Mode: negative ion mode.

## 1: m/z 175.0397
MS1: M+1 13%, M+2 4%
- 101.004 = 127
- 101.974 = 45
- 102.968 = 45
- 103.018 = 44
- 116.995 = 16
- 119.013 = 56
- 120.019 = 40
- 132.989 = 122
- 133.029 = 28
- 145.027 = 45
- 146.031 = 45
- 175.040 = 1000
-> Likely calcium adduct ion: CaC4H11N2O3-. This scan alone may not settle the call. Observed at 261 s. Energy setting: 12.

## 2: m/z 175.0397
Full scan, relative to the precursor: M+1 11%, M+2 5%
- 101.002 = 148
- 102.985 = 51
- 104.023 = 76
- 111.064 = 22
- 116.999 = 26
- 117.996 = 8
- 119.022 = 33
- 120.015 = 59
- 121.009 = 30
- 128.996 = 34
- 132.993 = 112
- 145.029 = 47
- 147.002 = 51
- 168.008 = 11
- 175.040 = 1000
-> Likely calcium adduct ion: CaC4H11N2O3-. This scan alone may not settle the call. Observed at 239 s. Energy setting: 12.

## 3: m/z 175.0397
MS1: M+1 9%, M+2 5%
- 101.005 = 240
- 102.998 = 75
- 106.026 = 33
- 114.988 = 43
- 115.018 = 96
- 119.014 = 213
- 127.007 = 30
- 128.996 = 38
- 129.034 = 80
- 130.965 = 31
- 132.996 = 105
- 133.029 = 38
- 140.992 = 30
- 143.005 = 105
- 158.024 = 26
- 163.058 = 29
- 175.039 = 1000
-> Likely calcium adduct ion: CaC4H11N2O3-. This scan alone may not settle the call. Observed at 281 s. Energy setting: 12.

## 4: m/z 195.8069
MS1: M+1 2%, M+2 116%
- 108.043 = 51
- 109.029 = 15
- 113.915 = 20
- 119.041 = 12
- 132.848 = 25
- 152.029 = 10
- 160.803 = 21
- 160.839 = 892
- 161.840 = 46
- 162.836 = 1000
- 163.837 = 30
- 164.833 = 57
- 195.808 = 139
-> Reads as inorganic or metal-containing ion. Observed at 297 s. Energy setting: 13.2.

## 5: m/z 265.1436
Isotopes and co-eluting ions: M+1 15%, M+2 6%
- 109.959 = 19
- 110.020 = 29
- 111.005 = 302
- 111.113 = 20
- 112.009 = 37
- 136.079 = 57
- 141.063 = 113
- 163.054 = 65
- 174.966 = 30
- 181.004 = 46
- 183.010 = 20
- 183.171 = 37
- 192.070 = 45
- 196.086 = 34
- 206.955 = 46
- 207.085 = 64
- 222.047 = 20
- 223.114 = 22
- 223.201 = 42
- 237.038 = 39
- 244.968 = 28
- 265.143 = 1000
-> Best ion formula, uncertain: C15H21O4-. This scan alone may not settle the call. Observed at 227 s. Energy setting: 19.

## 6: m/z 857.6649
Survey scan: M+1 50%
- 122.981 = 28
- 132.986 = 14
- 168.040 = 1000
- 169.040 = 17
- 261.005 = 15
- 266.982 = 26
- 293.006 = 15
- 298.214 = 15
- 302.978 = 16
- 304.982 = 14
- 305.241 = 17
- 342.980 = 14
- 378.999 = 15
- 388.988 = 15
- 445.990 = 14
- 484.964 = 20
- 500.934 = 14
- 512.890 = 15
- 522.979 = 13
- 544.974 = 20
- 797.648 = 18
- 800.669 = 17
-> Best ion formula, uncertain: C48H94N2O8P-. This scan alone may not settle the call. Observed at 268 s. Energy setting: 66.

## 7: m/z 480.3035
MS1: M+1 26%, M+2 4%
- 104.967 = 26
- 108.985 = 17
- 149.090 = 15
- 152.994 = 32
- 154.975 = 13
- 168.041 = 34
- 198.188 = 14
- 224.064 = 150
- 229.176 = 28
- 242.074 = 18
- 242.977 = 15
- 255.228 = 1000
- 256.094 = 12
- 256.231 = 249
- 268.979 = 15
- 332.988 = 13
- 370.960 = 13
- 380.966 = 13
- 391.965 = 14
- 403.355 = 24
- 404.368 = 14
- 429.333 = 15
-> Best ion formula, uncertain: C23H47NO7P-. Much of the strong signal is not assigned to this ion. Observed at 217 s. Energy setting: 36.

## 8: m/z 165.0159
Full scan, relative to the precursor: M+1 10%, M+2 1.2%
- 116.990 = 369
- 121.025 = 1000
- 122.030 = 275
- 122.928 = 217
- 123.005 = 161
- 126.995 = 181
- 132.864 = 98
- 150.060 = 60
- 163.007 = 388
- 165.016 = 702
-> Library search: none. Formula: undetermined. Losses from the precursor: C2H2O to 123.005, CO2 to 121.025. Observed at 213 s. Energy setting: 11.

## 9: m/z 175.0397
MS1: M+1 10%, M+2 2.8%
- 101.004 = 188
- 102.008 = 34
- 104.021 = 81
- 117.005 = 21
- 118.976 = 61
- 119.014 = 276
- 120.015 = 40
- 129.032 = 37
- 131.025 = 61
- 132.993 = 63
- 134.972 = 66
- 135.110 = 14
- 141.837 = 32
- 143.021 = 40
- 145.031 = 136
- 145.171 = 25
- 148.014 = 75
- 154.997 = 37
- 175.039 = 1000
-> Best ion formula, uncertain: C10H7O3-. This scan alone may not settle the call. Observed at 302 s. Energy setting: 12.

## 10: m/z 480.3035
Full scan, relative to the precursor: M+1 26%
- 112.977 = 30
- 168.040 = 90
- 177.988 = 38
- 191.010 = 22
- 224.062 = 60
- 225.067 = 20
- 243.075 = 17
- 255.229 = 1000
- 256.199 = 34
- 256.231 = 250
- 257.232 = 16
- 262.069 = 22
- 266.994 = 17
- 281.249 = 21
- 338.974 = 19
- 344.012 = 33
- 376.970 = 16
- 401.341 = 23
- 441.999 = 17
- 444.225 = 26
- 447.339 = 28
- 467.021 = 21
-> Best ion formula, uncertain: C23H47NO7P-. Much of the strong signal is not assigned to this ion. Observed at 260 s. Energy setting: 36.

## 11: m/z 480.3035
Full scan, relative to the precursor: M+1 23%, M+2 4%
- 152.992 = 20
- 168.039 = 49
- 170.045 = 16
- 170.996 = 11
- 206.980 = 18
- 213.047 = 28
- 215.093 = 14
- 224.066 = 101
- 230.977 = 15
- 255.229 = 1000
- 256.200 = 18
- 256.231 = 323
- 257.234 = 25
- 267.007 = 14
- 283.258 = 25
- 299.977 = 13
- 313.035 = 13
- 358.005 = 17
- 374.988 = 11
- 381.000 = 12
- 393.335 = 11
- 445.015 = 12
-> Best ion formula, uncertain: C23H47NO7P-. Much of the strong signal is not assigned to this ion. Observed at 290 s. Energy setting: 36.

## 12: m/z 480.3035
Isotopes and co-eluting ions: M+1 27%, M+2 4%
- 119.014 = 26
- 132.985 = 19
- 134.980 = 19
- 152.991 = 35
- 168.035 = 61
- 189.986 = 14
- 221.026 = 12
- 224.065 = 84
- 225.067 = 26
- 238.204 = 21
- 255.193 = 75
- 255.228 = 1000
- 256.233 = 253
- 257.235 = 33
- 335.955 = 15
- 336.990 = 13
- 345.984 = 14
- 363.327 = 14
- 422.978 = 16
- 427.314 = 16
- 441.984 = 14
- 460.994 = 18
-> Best ion formula, uncertain: C23H47NO7P-. Much of the strong signal is not assigned to this ion. Observed at 238 s. Energy setting: 36.

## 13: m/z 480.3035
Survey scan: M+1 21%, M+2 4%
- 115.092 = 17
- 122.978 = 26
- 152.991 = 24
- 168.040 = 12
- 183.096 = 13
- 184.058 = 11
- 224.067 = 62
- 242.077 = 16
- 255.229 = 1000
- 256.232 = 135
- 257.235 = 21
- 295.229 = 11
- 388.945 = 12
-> Best ion formula, uncertain: C23H47NO7P-. Much of the strong signal is not assigned to this ion. Observed at 271 s. Energy setting: 36.

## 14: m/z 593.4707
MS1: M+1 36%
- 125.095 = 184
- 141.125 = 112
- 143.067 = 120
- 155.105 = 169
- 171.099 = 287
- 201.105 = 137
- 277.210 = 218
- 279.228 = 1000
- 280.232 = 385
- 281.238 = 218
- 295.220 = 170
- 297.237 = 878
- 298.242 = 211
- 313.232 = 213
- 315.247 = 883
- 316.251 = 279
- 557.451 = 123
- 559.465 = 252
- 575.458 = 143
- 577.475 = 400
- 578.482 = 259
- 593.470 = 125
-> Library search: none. Formula: undetermined. Losses from the precursor: H2O to 575.458, 2 H2O to 557.451. Observed at 218 s. Energy setting: 45.

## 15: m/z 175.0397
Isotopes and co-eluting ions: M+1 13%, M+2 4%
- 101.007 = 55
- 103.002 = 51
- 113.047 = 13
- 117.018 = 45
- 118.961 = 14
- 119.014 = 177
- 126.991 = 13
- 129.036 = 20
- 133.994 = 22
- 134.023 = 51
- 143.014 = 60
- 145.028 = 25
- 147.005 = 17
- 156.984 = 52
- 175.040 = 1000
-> Likely calcium adduct ion: CaC4H11N2O3-. This scan alone may not settle the call. Observed at 272 s. Energy setting: 12.

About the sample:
Sample origin: Homo sapiens
Acquired on: Agilent 6550 QTOF
Sample: material: follicular fluid; clinical group: unexplained infertility; method: HILIC negative mode; sample source: Follicular fluid; fertility status: UI
Study: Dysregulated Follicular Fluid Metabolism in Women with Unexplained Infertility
